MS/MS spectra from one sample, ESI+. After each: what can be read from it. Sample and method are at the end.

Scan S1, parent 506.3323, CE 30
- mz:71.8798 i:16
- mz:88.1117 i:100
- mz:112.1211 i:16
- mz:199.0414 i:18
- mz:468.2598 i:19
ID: By mass alone: 88.1117 C5H14N+. Ranked ion formulas (unconfirmed): C25H48NO9+ (score 0.37, explains 54%). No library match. RT 1155 s.

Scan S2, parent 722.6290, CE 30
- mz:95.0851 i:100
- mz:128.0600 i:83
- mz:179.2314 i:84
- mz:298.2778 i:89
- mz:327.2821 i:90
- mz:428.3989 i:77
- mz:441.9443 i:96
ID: The ion is C44H84NO6+. This scan alone may not settle the call. Much of the strong signal is not assigned to this ion. RT 1157 s.

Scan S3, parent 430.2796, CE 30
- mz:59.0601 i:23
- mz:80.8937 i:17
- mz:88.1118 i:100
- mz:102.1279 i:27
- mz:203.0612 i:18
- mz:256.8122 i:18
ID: By mass alone: 102.1279 C6H16N+, 88.1118 C5H14N+, 59.0601 C2H7N2+. No confident formula. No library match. The spectrum may be mixed. RT 1157 s.

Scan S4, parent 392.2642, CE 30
- mz:57.0699 i:7 assignment:C4H9+
- mz:60.0066 i:2
- mz:71.0855 i:11 assignment:C5H11+
- mz:72.0887 i:3
- mz:88.1120 i:13 assignment:C5H14N+
- mz:117.0936 i:2
- mz:149.0231 i:100 assignment:C8H5O3+
- mz:150.0266 i:36
- mz:167.0344 i:8 assignment:C8H7O4+
- mz:168.0368 i:4
- mz:201.0168 i:2
ID: Best ion formula, uncertain: C19H38NO7+. Another ion of the same compound would help confirm this. The spectrum may be mixed. RT 1156 s.

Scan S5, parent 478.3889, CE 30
- mz:59.0602 i:2
- mz:88.1119 i:100 assignment:C5H14N+
- mz:125.8509 i:2
- mz:133.1439 i:2
- mz:284.1429 i:2
ID: Best ion formula, uncertain: C29H52NO4+. Class: Steroids and steroid derivatives. RT 1156 s.

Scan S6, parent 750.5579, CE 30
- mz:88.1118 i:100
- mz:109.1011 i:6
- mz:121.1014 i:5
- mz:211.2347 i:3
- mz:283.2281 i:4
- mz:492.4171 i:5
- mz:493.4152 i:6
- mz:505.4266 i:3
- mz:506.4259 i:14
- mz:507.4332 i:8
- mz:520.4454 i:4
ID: By mass alone: 121.1014 C9H13+, 109.1011 C8H13+, 88.1118 C5H14N+. No confident formula. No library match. The spectrum may be mixed. RT 1156 s.

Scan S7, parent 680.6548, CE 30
- mz:85.1058 i:2
- mz:88.1124 i:3
- mz:118.9648 i:3
- mz:284.3081 i:3
- mz:304.2801 i:3
- mz:311.2483 i:4
- mz:311.2943 i:100 assignment:C20H39O2+
- mz:312.2975 i:7
- mz:398.3620 i:42 assignment:C24H48NO3+
ID: Best ion formula, uncertain: C43H86NO4+. This scan alone may not settle the call. RT 1153 s.

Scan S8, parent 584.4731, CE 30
- mz:89.0595 i:83 assignment:C4H9O2+
- mz:98.0194 i:19
- mz:133.0856 i:100 assignment:C6H13O3+
- mz:177.1120 i:21 assignment:C8H17O4+
ID: [M+NH4]+ of C30H62O9; a weak lead is CCCCCCCCCCCCCCOCCOCCOCCOCCOCCOCCOCCOCCO or something close to it. Class: Organooxygen compounds. RT 1153 s.
Ranked candidates for C30H62O9 [M+NH4]+: CCCCCCCCCCCCCCOCCOCCOCCOCCOCCOCCOCCOCCO (0.59) | other (0.41)

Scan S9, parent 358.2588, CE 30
- mz:56.0663 i:35
- mz:88.1122 i:100 assignment:C5H14N+
- mz:100.1232 i:35
- mz:102.1274 i:31 assignment:C6H16N+
- mz:163.9424 i:31
ID: Best ion formula, uncertain: C19H36NO5+. The spectrum may be mixed. RT 1155 s.

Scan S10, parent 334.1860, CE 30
- mz:97.0642 i:100 assignment:C6H9O+
- mz:101.0599 i:69 assignment:C5H9O2+
- mz:113.0598 i:77 assignment:C6H9O2+
- mz:197.8681 i:64
ID: The ion is C15H28NO7+. This scan alone may not settle the call. RT 1156 s.

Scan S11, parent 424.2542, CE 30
- mz:88.1120 i:57 assignment:C5H14N+
- mz:89.0596 i:68 assignment:C4H9O2+
- mz:133.0860 i:100 assignment:C6H13O3+
- mz:192.8138 i:47
ID: Best ion formula, uncertain: C19H38NO9+. Another ion of the same compound would help confirm this. The spectrum may be mixed. RT 1155 s.

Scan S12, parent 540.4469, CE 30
- mz:88.1121 i:20
- mz:89.0594 i:100
- mz:133.0859 i:75
- mz:203.1374 i:20
- mz:253.8569 i:19
- mz:327.2007 i:43 assignment:C14H31O8+
- mz:494.0841 i:21
ID: [M+NH4]+ of C28H58O8; a weak lead is CCCCCCCCCCCCCCOCCOCCOCCOCCOCCOCCOCCO or something close to it. Class: Organooxygen compounds. RT 1155 s.
Ranked candidates for C28H58O8 [M+NH4]+: CCCCCCCCCCCCCCOCCOCCOCCOCCOCCOCCOCCO (0.57) | other (0.43)

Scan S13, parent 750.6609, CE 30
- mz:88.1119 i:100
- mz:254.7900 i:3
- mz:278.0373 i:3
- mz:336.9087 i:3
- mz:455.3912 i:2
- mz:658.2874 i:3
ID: Best ion formula, uncertain: C46H88NO6+. The spectrum may be mixed. RT 1153 s.

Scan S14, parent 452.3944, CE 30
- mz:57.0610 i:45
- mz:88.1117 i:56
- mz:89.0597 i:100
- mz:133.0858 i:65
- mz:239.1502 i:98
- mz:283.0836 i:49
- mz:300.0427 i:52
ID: Best ion formula, uncertain: C24H54NO6+. The spectrum may be mixed. RT 1156 s.

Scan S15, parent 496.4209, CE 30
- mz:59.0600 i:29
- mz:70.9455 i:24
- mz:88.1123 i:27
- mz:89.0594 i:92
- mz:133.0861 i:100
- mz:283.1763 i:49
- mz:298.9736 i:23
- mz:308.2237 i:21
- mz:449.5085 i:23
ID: Best ion formula, uncertain: C26H58NO7+. This scan alone may not settle the call. RT 1155 s.

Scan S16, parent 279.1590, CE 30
- mz:57.0697 i:4 assignment:C4H9+
- mz:60.9441 i:3
- mz:149.0231 i:100 assignment:C8H5O3+ loss of C8H18O
- mz:186.0821 i:3
ID: Likely formula C16H22O4 ([M+H]+, ion C16H23O4+). RT 1156 s.
Ranked candidates for C16H22O4 [M+H]+: Dibutyl phthalate, CCCCOC(=O)c1ccccc1C(=O)OCCCC (0.30) | Diisobutyl phthalate, CC(C)COC(=O)c1ccccc1C(=O)OCC(C)C (0.17) | Octyl hydrogen phthalate, CCCCCCCCOC(=O)c1ccccc1C(=O)O (0.04) | other (0.49)

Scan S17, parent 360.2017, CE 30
- mz:88.1121 i:100 assignment:C5H14N+
- mz:156.9839 i:26
- mz:224.9553 i:26
- mz:336.3077 i:25
ID: Best ion formula, uncertain: C17H30NO7+. Another ion of the same compound would help confirm this. The spectrum may be mixed. RT 1157 s.

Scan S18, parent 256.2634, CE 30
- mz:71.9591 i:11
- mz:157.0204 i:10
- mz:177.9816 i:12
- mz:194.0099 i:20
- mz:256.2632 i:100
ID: Best ion formula, uncertain: C16H34NO+. Possibly formed in the source. RT 1155 s.

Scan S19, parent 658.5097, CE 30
- mz:89.0594 i:80 assignment:C4H9O2+
- mz:133.0860 i:100 assignment:C6H13O3+
- mz:163.8159 i:14
- mz:177.1128 i:23 assignment:C8H17O4+
- mz:234.0985 i:13
- mz:355.1115 i:13
ID: Likely formula C33H68O11 ([M+NH4]+, ion C33H72NO11+). Class: Organooxygen compounds. RT 1156 s.
Ranked candidates for C33H68O11 [M+NH4]+: C13-Alcohol-10-ethoxylate, CCCCCCCCCCCCCOCCOCCOCCOCCOCCOCCOCCOCCOCCOCCO (0.23) | CCCCCCCCCCCC(C)OCCOCCOCCOCCOCCOCCOCCOCCOCCOCCO (0.20) | CC(C)CCCCCCCCCCOCCOCCOCCOCCOCCOCCOCCOCCOCCOCCO (0.05) | other (0.52)

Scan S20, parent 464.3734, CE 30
- mz:59.0602 i:14
- mz:74.0962 i:100 assignment:C4H12N+
- mz:88.1120 i:38 assignment:C5H14N+
- mz:102.1275 i:19 assignment:C6H16N+
- mz:177.8058 i:12
- mz:211.1296 i:14
- mz:344.7682 i:16
ID: Best ion formula, uncertain: C28H50NO4+. The spectrum may be mixed. RT 1155 s.

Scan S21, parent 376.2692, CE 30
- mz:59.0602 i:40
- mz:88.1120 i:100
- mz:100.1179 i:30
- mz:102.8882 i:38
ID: Best ion formula, uncertain: C19H38NO6+. This scan alone may not settle the call. Much of the strong signal is not assigned to this ion. The spectrum may be mixed. RT 1156 s.

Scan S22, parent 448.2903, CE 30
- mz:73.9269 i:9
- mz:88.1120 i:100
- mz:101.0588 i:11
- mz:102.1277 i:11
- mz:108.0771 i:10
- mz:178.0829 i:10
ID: By mass alone: 102.1277 C6H16N+, 88.1120 C5H14N+. Ranked ion formulas (unconfirmed): C22H42NO8+ (score 0.63, explains 64%). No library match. RT 1156 s.

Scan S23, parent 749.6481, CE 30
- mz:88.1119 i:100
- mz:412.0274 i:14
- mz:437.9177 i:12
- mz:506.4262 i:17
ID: The ion is C46H86NO6+. Class: Glycerolipids. The selected precursor is its M+1 isotope peak. RT 1154 s.

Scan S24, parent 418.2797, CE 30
- mz:59.0599 i:25
- mz:74.0965 i:26 assignment:C4H12N+
- mz:88.1118 i:100 assignment:C5H14N+
- mz:100.9559 i:20
- mz:102.1274 i:26 assignment:C6H16N+
ID: Best ion formula, uncertain: C21H40NO7+. This scan alone may not settle the call. The spectrum may be mixed. RT 1156 s.

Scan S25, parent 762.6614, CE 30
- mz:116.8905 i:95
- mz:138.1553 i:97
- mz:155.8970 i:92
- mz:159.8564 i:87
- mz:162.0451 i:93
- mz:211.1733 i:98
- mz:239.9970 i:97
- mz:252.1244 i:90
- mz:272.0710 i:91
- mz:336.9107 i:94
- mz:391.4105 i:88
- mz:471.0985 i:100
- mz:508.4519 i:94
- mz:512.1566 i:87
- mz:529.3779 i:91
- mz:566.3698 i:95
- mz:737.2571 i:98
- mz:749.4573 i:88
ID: Best ion formula, uncertain: C47H88NO6+. This scan alone may not settle the call. Much of the strong signal is not assigned to this ion. RT 1154 s.

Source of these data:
Species: Caenorhabditis elegans
Mass spectrometer: Thermo Orbitrap ID-X Tribrid
Genotype: osm-8(dr170) mutant
Time: day 1 adult
Medium: NGM plates with OP50, 51 mM NaCl
Method: positive mode lipidomics, C18
Material: whole worms (day 1 adults)
Sample metadata: sample source: C.Elegans tissue
Data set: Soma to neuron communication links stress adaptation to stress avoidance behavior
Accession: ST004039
